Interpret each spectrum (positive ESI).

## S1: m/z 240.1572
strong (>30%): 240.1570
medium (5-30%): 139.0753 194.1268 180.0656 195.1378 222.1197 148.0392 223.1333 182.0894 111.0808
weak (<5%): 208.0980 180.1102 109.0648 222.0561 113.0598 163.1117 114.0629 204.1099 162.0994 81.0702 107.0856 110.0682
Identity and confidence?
Not annotated. Observed at 347 s.

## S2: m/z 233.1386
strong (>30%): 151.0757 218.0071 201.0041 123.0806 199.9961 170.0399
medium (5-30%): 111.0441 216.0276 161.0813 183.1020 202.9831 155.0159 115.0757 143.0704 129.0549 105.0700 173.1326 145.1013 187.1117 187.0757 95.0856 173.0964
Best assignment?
Ion formula probably C11H21O5+. Observed at 338 s.

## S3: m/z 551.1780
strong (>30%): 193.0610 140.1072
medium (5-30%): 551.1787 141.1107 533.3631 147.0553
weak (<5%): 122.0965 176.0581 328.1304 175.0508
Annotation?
Ranked ion formulas (unconfirmed): C27H27N4O9+ 0.10. By mass alone: 140.1072 C8H14NO+. Observed at 312 s.

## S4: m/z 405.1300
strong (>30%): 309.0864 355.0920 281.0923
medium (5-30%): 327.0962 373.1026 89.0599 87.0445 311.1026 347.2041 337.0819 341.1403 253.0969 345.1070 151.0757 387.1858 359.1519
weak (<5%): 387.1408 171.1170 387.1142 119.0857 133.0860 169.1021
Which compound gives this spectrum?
Ion formula probably C19H21N2O8+. Another ion of the same compound would help confirm this. Confidence 0.51. Observed at 298 s.
Annotated peaks: 87.0445: C4H7O2+ | 89.0599: C4H9O2+ | 119.0857: C9H11+ | 133.0860: C6H13O3+ | 151.0757: C9H11O2+ | 169.1021: C13H13+ | 171.1170: C13H15+ | 253.0969: C15H13N2O2+ | 281.0923: C16H13N2O3+ | 309.0864: C17H13N2O4+ | 311.1026: C17H15N2O4+ | 327.0962: C14H17NO8+• | 337.0819: C18H13N2O5+ | 355.0920: C18H15N2O6+ | 373.1026: C18H17N2O7+

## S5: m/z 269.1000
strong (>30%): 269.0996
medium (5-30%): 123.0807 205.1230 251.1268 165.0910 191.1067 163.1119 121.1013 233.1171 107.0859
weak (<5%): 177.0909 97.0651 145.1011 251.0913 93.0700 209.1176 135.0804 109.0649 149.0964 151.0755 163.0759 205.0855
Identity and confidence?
Ion formula probably C17H17OS+. The call may need more than this one scan. Observed at 289 s.

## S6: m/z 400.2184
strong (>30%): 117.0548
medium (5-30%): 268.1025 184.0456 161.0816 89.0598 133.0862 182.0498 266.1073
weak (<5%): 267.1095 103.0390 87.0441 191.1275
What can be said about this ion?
Ion formula probably C16H34NO10+. A better scan would help confirm this. Confidence 0.70. Observed at 302 s.
Annotated peaks: 89.0598: C4H9O2+ | 117.0548: C5H9O3+ | 133.0862: C6H13O3+ | 161.0816: C7H13O4+ | 184.0456: C4H10NO7+ | 268.1025: C9H18NO8+

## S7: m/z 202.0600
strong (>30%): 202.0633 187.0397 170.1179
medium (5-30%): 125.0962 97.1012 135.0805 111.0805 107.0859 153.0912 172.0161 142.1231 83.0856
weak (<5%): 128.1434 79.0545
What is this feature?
By mass alone: 135.0805 C9H11O+. Observed at 339 s.

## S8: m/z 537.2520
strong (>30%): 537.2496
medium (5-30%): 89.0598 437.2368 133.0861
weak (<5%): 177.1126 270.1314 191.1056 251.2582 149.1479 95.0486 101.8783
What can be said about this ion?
Tentatively COC(=O)COCCOCCOCCOCCOCCOCCOCCOCCOCC(=O)OC or a related isomer (C22H42O13, [M+Na]+). Likely class: Carboxylic acids and derivatives. Another ion of the same compound would help confirm this. Confidence 0.51. Observed at 337 s.
Annotated peaks: 89.0598: C4H9O2+ | 95.0486: C6H7O+ | 133.0861: C6H13O3+ | 177.1126: C8H17O4+ | 537.2496: precursor

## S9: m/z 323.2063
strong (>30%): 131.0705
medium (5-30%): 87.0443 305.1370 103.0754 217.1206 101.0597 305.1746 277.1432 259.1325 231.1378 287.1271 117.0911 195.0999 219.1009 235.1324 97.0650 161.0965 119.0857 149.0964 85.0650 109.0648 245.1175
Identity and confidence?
Ion formula probably C15H31O7+. Another ion of the same compound would help confirm this. Confidence 0.65. Observed at 334 s.
Annotated peaks: 85.0650: C5H9O+ | 87.0443: C4H7O2+ | 97.0650: C6H9O+ | 101.0597: C5H9O2+ | 103.0754: C5H11O2+ | 109.0648: C7H9O+ | 117.0911: C6H13O2+ | 119.0857: C9H11+ | 131.0705: C6H11O3+ | 149.0964: C10H13O+ | 161.0965: C11H13O+ | 235.1324: C14H19O3+

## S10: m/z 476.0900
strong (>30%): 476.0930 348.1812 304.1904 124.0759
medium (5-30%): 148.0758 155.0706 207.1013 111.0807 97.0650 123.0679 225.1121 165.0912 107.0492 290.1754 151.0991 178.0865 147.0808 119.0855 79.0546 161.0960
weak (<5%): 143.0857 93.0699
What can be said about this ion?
By mass alone: 155.0706 C8H11O3+, 124.0759 C7H10NO+, 119.0855 C9H11+, 111.0807 C7H11O+, 107.0492 C7H7O+, 97.0650 C6H9O+, 79.0546 C6H7+. Observed at 303 s.

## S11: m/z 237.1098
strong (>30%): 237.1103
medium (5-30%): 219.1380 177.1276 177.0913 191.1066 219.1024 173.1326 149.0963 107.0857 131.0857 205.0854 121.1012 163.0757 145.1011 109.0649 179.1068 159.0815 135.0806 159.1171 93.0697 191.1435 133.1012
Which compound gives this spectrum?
Ion formula probably C11H18NaO4+. Confidence 0.55. Observed at 353 s.
Annotated peaks: 93.0697: C7H9+ | 107.0857: C8H11+ | 109.0649: C7H9O+ | 121.1012: C9H13+ | 131.0857: C10H11+ | 133.1012: C10H13+ | 135.0806: C9H11O+ | 145.1011: C11H13+ | 149.0963: C10H13O+ | 159.0815: C11H11O+ | 163.0757: C10H11O2+ | 177.0913: C11H13O2+ | 179.1068: C11H15O2+ | 237.1103: precursor

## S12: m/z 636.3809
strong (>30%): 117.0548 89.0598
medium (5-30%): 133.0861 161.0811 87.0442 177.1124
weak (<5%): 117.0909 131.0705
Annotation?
[M+NH4]+ of C27H54O15, probably COC(=O)COCCOCCOCCOCCOCCOCCOCCOCCOCCOCCOCCOCCO. Likely class: Carboxylic acids and derivatives. Confidence 0.74. Observed at 313 s.
Annotated peaks: 87.0442: C4H7O2+ | 89.0598: C4H9O2+ (*CCOCCO) | 117.0548: C5H9O3+ | 133.0861: C6H13O3+ (*CCOCCOCCO) | 161.0811: C7H13O4+ | 177.1124: C8H17O4+ (*CCOCCOCCOCCO)
Possible structures for C27H54O15 [M+NH4]+ (probability): 0.74 COC(=O)COCCOCCOCCOCCOCCOCCOCCOCCOCCOCCOCCOCCO | 0.06 O=C(O)CCOCCOCCOCCOCCOCCOCCOCCOCCOCCOCCOCCOCCO | 0.20 other

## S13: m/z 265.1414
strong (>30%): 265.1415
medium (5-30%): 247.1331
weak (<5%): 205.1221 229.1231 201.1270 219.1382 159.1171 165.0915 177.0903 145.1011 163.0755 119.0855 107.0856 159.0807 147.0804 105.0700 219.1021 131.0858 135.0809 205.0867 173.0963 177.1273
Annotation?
Likely formula C13H22O4 ([M+Na]+, ion C13H22NaO4+). Another ion of the same compound would help confirm this. Confidence 0.86. Observed at 328 s.
Annotated peaks: 105.0700: C8H9+ | 107.0856: C8H11+ | 119.0855: C9H11+ | 131.0858: C10H11+ | 135.0809: C9H11O+ | 145.1011: C11H13+ | 147.0804: C10H11O+ | 159.0807: C11H11O+ | 159.1171: C12H15+ | 163.0755: C10H11O2+ | 165.0915: C10H13O2+ | 173.0963: C12H13O+ | 177.0903: C11H13O2+ | 177.1273: C12H17O+ | 205.1221: C13H17O2+ | 265.1415: precursor

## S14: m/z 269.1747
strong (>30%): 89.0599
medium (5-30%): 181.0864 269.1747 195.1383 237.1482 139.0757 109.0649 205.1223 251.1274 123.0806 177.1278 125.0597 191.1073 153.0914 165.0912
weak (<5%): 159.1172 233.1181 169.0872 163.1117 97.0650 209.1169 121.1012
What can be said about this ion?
Likely formula C15H24O4 ([M+H]+, ion C15H25O4+). Confidence 0.90. Observed at 313 s.
Annotated peaks: 97.0650: C6H9O+ | 109.0649: C7H9O+ | 121.1012: C9H13+ | 123.0806: C8H11O+ | 125.0597: C7H9O2+ | 139.0757: C8H11O2+ | 153.0914: C9H13O2+ | 159.1172: C12H15+ | 163.1117: C11H15O+ | 165.0912: C10H13O2+ | 177.1278: C12H17O+ | 181.0864: C10H13O3+ | 191.1073: C12H15O2+ | 195.1383: C12H19O2+ | 205.1223: C13H17O2+ | 209.1169: C12H17O3+ | 237.1482: C14H21O3+ | 269.1747: precursor

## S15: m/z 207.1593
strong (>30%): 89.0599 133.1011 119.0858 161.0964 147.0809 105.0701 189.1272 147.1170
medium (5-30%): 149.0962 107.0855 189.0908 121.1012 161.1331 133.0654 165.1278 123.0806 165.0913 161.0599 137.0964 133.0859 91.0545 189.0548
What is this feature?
Tentatively Triethylene glycol monobutyl ether, CCCCOCCOCCOCCO or a related isomer (C10H22O4, [M+H]+). Observed at 319 s.

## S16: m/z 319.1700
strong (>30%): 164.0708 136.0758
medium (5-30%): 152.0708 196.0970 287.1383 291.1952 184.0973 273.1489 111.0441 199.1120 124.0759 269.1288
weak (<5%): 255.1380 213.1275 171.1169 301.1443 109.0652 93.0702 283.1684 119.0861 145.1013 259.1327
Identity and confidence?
By mass alone: 124.0759 C7H10NO+, 111.0441 C6H7O2+. Observed at 333 s.

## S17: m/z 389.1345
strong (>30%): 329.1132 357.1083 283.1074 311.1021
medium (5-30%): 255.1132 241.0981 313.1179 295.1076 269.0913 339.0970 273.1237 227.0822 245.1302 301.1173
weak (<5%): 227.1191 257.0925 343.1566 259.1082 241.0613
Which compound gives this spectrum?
Likely formula C19H20N2O7 ([M+H]+, ion C19H21N2O7+). Confidence 0.81. Observed at 317 s.
Annotated peaks: 227.0822: C13H11N2O2+ | 227.1191: C14H15N2O+ | 241.0981: C14H13N2O2+ | 255.1132: C15H15N2O2+ | 269.0913: C15H13N2O3+ | 273.1237: C15H17N2O3+ | 283.1074: C16H15N2O3+ | 295.1076: C17H15N2O3+ | 311.1021: C17H15N2O4+ | 313.1179: C17H17N2O4+ | 329.1132: C17H17N2O5+ | 339.0970: C18H15N2O5+ | 357.1083: C18H17N2O6+

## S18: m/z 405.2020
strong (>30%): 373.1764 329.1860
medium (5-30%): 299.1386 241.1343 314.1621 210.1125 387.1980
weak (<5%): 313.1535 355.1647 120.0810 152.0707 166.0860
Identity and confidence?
Likely formula C21H28N2O6 ([M+H]+, ion C21H29N2O6+). Confidence 0.80. Observed at 324 s.
Annotated peaks: 210.1125: C11H16NO3+ | 241.1343: C15H17N2O+ | 299.1386: C17H19N2O3+ | 329.1860: C19H25N2O3+ | 373.1764: C20H25N2O5+

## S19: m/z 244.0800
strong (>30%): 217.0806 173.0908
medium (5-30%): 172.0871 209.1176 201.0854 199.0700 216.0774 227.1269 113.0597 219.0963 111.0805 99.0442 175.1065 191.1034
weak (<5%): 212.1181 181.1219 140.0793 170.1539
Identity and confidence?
By mass alone: 113.0597 C6H9O2+, 111.0805 C7H11O+, 99.0442 C5H7O2+. Observed at 316 s.

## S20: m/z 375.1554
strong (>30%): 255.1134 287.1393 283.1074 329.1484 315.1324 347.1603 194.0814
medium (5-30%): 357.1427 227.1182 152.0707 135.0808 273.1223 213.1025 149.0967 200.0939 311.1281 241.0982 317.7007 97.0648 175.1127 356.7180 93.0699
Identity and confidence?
Likely formula C19H22N2O6 ([M+H]+, ion C19H23N2O6+). Confidence 0.88. Observed at 327 s.
Annotated peaks: 93.0699: C7H9+ | 97.0648: C6H9O+ | 135.0808: C9H11O+ | 149.0967: C10H13O+ | 152.0707: C8H10NO2+ | 175.1127: C12H15O+ | 194.0814: C10H12NO3+ | 213.1025: C13H13N2O+ | 227.1182: C14H15N2O+ | 241.0982: C14H13N2O2+ | 255.1134: C15H15N2O2+ | 283.1074: C16H15N2O3+ | 287.1393: C16H19N2O3+ | 347.1603: C18H23N2O5+
Possible structures for C19H22N2O6 [M+H]+ (probability): 0.08 COC(=O)CCc1c(C=O)[nH]c(C=C2NC(=O)C(CCC(=O)O)=C2C)c1C (in silico) | 0.04 Cc1c(C=O)[nH]c(Cc2[nH]c(C=O)c(C)c2CCC(=O)O)c1CCC(=O)O | 0.03 COC(=O)CCc1c(C=C2NC(=O)C(C)=C2CCC(=O)O)[nH]c(C=O)c1C (in silico) | 0.03 COC(=O)CCC1=C(C)C(=O)NC1=Cc1[nH]c(C=O)c(C)c1CCC(=O)O (in silico) | 0.82 other

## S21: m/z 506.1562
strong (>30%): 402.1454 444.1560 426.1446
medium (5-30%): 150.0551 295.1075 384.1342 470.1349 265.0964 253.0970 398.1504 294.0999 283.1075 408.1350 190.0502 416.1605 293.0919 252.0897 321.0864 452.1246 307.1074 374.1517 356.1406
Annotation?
Likely metal adduct ion. Confidence 0.66. Observed at 344 s.

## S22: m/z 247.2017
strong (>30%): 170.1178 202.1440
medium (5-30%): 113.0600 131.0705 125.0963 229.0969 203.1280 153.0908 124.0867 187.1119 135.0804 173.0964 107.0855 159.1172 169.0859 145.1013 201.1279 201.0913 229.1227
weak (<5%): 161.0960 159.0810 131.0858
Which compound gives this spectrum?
Ion formula probably C12H27N2O3+. Confidence 0.67. Observed at 334 s.
Annotated peaks: 107.0855: C8H11+ | 113.0600: C6H9O2+ | 125.0963: C8H13O+ | 131.0705: C6H11O3+ | 135.0804: C9H11O+ | 170.1178: C9H16NO2+ | 202.1440: C10H20NO3+

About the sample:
Sample origin: Pseudo-nitzschia delicatissima
MS platform: Q-Exactive
Preparation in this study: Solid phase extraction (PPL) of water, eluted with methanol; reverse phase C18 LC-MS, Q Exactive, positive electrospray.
Material: culture dissolved organic matter
Extract: filtered (DOM)
Project: Pseudonitzschia Metabolomes
Keywords: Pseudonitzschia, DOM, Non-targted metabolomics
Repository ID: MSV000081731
